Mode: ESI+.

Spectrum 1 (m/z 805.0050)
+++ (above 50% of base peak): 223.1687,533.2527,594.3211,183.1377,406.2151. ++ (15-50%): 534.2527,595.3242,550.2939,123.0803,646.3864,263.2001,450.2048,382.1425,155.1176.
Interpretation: Unknown. Retention time: 907 s.

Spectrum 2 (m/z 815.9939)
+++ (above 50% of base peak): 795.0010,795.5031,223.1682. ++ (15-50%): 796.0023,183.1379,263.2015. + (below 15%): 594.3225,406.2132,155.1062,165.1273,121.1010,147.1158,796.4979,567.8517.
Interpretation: No confident match or formula. Retention time: 909 s.

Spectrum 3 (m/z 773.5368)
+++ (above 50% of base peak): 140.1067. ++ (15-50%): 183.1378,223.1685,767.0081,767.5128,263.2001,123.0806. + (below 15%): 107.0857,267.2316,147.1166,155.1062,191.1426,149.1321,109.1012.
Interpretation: Small ions: 109.1012 C8H13+, 107.0857 C8H11+. Retention time: 928 s.

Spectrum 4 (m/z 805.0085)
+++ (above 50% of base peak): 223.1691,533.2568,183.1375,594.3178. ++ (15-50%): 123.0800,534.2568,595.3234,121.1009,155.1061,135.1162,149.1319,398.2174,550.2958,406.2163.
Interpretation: Unknown. Retention time: 897 s.

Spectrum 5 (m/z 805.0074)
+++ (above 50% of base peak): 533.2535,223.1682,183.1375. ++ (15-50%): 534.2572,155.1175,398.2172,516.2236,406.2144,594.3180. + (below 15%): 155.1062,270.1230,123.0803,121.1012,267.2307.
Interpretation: Unassigned. Retention time: 901 s.

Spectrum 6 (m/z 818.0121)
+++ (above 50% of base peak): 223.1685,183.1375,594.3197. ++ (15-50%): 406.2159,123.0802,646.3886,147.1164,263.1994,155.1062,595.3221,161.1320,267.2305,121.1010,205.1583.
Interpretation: Unknown. Retention time: 912 s.

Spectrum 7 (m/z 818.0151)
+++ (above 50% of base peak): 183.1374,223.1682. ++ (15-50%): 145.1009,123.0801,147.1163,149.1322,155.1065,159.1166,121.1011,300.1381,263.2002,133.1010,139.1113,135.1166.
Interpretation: No confident match or formula. Retention time: 900 s.

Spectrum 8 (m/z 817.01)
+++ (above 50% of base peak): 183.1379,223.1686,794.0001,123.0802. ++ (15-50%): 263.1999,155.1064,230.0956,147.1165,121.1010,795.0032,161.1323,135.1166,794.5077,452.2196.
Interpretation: Unassigned. Retention time: 900 s.

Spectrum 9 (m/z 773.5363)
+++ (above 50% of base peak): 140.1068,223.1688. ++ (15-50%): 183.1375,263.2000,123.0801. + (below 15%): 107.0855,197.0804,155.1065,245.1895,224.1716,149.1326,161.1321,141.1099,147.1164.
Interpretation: Small ions: 107.0855 C8H11+. Retention time: 915 s.

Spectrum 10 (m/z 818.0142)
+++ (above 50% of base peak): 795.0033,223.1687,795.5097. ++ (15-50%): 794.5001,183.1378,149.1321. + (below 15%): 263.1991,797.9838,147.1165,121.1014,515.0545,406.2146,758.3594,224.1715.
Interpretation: No annotation. Retention time: 904 s.

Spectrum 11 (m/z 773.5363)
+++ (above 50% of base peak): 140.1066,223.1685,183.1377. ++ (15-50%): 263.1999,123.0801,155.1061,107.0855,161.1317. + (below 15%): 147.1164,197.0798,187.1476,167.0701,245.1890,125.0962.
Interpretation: Small ions: 107.0855 C8H11+. Retention time: 915 s.

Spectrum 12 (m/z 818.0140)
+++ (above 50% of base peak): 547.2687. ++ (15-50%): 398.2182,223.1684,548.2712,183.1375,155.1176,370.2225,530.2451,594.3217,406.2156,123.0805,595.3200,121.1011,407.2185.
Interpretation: No annotation. Retention time: 919 s.

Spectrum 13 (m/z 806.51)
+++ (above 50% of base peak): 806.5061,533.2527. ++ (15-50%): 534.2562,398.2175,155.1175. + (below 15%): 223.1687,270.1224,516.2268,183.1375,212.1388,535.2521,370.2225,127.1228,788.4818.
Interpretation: Small ions: 127.1228 C7H15N2+. Retention time: 912 s.

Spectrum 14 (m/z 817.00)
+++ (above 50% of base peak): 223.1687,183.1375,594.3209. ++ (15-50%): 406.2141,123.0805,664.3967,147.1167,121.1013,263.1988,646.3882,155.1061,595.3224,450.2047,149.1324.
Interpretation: No annotation. Retention time: 921 s.

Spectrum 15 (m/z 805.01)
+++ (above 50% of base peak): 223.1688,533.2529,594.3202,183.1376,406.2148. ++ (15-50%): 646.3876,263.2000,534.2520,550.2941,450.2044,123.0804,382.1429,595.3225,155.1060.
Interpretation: No confident match or formula. Retention time: 906 s.

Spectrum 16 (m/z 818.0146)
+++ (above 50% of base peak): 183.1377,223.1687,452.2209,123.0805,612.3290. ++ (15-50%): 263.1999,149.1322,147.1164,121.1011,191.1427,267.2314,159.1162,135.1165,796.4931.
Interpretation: No confident match or formula. Retention time: 896 s.

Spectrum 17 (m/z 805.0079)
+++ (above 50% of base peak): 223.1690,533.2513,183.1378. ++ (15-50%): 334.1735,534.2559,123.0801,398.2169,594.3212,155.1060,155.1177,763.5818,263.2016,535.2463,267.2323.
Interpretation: No confident match or formula. Retention time: 899 s.

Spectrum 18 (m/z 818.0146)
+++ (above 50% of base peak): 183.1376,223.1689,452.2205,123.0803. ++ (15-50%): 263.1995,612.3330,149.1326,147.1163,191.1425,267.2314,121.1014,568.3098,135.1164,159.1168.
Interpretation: Small ions: 159.1168 C12H15+. Retention time: 896 s.

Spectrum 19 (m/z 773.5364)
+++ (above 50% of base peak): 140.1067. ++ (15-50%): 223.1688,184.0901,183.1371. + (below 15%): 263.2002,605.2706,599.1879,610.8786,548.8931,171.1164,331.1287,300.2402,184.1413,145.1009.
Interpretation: No confident match or formula. Retention time: 922 s.

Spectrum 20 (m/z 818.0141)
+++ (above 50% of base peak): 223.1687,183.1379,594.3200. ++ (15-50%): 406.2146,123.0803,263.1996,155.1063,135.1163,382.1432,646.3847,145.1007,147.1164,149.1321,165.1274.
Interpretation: No confident match or formula. Retention time: 916 s.

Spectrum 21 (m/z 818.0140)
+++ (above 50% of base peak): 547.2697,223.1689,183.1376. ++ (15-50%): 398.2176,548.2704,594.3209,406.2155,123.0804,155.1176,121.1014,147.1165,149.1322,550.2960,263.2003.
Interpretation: No confident match or formula. Retention time: 921 s.

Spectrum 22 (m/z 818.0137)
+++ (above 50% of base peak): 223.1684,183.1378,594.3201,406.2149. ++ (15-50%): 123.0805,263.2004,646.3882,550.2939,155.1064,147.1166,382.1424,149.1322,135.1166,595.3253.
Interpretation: No annotation. Retention time: 913 s.

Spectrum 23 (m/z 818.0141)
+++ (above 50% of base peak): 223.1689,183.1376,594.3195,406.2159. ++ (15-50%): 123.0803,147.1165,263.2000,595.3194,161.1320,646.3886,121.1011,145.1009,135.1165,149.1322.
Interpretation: No confident match or formula. Retention time: 916 s.

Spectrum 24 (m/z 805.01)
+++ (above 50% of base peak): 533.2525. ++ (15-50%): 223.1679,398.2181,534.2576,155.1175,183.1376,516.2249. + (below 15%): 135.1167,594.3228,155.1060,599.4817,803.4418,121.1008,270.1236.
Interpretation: Unassigned. Retention time: 914 s.

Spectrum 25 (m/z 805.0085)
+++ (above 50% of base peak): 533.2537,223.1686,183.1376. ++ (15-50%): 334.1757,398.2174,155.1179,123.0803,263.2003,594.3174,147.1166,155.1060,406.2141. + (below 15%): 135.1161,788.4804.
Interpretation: No confident match or formula. Retention time: 898 s.

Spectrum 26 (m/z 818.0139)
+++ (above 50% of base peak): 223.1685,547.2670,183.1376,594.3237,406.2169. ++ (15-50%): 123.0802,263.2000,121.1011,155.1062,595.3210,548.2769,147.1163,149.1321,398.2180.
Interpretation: No confident match or formula. Retention time: 918 s.

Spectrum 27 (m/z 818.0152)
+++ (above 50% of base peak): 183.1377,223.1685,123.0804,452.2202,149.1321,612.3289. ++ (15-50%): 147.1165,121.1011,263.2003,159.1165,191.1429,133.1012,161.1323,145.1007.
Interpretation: Unassigned. Retention time: 896 s.

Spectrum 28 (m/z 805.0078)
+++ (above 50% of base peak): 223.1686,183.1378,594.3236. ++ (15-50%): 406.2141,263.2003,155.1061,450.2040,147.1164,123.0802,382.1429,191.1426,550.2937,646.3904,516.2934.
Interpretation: Not annotated. Retention time: 895 s.

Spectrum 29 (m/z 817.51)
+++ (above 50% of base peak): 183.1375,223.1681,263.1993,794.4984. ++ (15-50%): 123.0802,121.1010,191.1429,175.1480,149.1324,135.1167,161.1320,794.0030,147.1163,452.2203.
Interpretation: Not annotated. Retention time: 901 s.

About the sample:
Source: Theonella swinhoei
Acquired on: Q Exactive
Preparation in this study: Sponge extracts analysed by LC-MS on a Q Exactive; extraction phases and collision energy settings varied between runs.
Project: Theonella swinhoei (white chemotype)
Repository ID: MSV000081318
